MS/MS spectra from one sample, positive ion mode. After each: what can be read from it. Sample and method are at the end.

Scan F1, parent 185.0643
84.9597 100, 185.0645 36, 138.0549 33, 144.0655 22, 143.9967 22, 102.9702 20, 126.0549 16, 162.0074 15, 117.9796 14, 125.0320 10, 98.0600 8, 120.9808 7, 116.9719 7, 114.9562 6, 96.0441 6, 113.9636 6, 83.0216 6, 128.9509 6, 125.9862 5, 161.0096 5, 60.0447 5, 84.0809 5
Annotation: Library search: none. No formula scored well. RT = 0.3 min

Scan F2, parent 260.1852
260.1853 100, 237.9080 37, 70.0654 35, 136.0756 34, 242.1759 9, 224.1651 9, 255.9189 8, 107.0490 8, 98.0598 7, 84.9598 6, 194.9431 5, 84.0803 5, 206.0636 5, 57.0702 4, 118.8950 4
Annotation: Fragment formulas: 242.1759 C13H24NO3+, 224.1651 C13H22NO2+, 136.0756 C8H10NO+, 70.0654 C4H8N+. Tentative composition C13H26NO4+. Estimated probability 0.58. RT = 1.2 min

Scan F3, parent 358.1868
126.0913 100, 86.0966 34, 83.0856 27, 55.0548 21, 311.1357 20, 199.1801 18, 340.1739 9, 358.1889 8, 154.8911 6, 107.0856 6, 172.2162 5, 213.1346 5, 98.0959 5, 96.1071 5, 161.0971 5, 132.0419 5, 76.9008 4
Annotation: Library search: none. Formula candidates: C17H28NO7+ (score 0.69, explains 64%). Low-mass fragments fit 126.0913 C7H12NO+, 107.0856 C8H11+, 86.0966 C5H12N+, 83.0856 C6H11+, 55.0548 C4H7+. RT = 3.2 min

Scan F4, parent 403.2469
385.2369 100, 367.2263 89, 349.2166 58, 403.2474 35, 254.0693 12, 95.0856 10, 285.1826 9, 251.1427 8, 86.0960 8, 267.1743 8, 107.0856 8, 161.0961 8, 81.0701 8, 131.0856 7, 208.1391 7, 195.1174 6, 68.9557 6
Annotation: [M+H]+ of C24H34O5; a weak lead is Gamabufotalin, CC12CCC(O)CC1CCC1C2C(O)CC2(C)C(c3ccc(=O)oc3)CCC12O or something close to it. Class: Steroids and steroid derivatives. Estimated probability 0.65. RT = 3.7 min.
Possible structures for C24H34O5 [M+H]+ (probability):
  Gamabufotalin, CC12CCC(O)CC1CCC1C2C(O)CC2(C)C(c3ccc(=O)oc3)CCC12O 39%
  Telocinobufagin, CC12CCC(O)CC1(O)CCC1C2CCC2(C)C(c3ccc(=O)oc3)CCC12O 16%
  CC12CCC(O)CC1CCC1C2(O)CCC2(C)C(c3ccc(=O)oc3)CCC12O 6%
  Bufogenin B, CC12CCC(O)CC1CCC1C2CCC2(C)C(c3ccc(=O)oc3)C(O)CC12O 3%
  12alpha-hydroxybufalin, CC12CCC(O)CC1CCC1C2CC(O)C2(C)C(c3ccc(=O)oc3)CCC12O 3%
  none of these 33%

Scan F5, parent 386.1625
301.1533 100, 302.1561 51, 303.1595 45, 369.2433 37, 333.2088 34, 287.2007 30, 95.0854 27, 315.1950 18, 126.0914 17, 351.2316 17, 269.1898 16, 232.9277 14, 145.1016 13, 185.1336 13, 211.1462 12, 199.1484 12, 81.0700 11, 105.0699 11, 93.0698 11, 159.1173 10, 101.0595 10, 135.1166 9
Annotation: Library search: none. No formula scored well. Low-mass fragments fit 145.1016 C11H13+, 126.0914 C7H12NO+, 105.0699 C8H9+, 95.0854 C7H11+, 81.0700 C6H9+. RT = 3.8 min

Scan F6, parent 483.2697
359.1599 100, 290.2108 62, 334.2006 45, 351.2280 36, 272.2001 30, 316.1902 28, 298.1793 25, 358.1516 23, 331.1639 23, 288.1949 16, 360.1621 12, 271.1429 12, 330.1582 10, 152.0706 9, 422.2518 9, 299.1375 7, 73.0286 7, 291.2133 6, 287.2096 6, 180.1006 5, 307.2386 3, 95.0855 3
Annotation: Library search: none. No formula scored well. Mass differences fit C5H8O4 to 351.2280. Low-mass fragments fit 152.0706 C8H10NO2+, 73.0286 C3H5O2+. RT = 4.1 min

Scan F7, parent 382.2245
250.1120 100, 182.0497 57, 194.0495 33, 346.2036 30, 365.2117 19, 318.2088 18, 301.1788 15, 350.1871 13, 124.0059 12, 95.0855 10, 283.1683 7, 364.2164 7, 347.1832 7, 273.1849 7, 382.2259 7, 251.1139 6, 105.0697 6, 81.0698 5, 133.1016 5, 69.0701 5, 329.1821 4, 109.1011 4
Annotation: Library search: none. No formula scored well. Mass differences fit 2 H2O to 346.2036, CH2O2 + H2O to 318.2088. Low-mass fragments fit 133.1016 C10H13+, 105.0697 C8H9+, 95.0855 C7H11+, 81.0698 C6H9+. RT = 4.3 min

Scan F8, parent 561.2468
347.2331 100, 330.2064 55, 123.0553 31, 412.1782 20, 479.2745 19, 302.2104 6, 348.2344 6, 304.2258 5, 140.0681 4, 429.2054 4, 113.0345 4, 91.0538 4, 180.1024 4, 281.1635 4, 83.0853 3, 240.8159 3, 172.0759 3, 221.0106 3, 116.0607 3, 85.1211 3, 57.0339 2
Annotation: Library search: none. Formula candidates: C25H41N2O10S+ (score 0.32, explains 85%). Low-mass fragments fit 123.0553 C6H7N2O+. RT = 4.3 min

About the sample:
Source: Mus musculus
MS platform: Q Exactive
Study design: Fecal metabolomics of mice on different diets (high-fat, low-fat, normal chow) comparing wild type with Fpr1 knockout mice, plus ob/ob mice. The study asks how Fpr1 loss and diet shape the gut metabolome in type 2 diabetes models.
Preparation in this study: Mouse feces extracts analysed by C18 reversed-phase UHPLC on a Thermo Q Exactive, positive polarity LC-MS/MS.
Material: feces
Genotype: wild type
Medium: high-fat diet
Project: SEED - Fpr1
Keywords: Type 2 Diabetes, High Fat Diet, Metabolomics, Fpr1
